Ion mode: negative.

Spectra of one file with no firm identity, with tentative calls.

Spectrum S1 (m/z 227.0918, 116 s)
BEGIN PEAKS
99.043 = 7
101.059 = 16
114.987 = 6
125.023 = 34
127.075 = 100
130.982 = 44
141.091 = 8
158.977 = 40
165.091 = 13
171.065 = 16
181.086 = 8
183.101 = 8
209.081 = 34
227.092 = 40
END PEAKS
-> Tentative composition C11H15O5-.

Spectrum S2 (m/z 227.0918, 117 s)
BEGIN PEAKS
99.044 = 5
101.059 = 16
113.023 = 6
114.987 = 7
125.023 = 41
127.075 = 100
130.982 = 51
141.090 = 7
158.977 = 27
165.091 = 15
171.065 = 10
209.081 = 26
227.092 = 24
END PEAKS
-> Tentative composition C11H15O5-.

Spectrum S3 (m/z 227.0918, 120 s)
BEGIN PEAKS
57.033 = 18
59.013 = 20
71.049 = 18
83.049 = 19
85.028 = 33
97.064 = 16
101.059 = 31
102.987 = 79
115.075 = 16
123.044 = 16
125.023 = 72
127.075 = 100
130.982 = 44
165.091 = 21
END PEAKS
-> Tentative composition C11H15O5-.

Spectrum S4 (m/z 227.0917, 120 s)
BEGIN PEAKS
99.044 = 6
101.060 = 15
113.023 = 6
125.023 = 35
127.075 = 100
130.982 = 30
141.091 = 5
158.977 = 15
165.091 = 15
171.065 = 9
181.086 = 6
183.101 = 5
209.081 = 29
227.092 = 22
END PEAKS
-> Ion formula C11H15O5-; adduct and structure open.

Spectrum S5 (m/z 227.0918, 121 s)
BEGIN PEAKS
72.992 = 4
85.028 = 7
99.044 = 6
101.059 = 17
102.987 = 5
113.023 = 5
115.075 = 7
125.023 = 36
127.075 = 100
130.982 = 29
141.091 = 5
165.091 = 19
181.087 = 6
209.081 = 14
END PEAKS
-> Ion formula C11H15O5-; adduct and structure open.

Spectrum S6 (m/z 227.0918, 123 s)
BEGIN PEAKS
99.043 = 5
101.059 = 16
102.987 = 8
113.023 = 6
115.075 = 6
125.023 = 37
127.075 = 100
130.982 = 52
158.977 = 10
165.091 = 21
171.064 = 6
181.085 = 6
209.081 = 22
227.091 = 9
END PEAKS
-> Ion formula C11H15O5-; adduct and structure open.

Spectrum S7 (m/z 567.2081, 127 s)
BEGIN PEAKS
171.957 = 14
172.052 = 23
187.076 = 100 [C12H11O2-]
220.802 = 26
254.793 = 15
381.163 = 16
END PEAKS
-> Tentative composition C27H35O13-.

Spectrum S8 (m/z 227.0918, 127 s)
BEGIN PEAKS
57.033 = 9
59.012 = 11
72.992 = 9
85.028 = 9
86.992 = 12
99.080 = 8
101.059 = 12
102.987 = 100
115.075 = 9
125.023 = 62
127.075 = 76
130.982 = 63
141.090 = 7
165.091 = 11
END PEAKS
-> Tentative composition C11H15O5-. Much of the strong signal is not assigned to this ion.
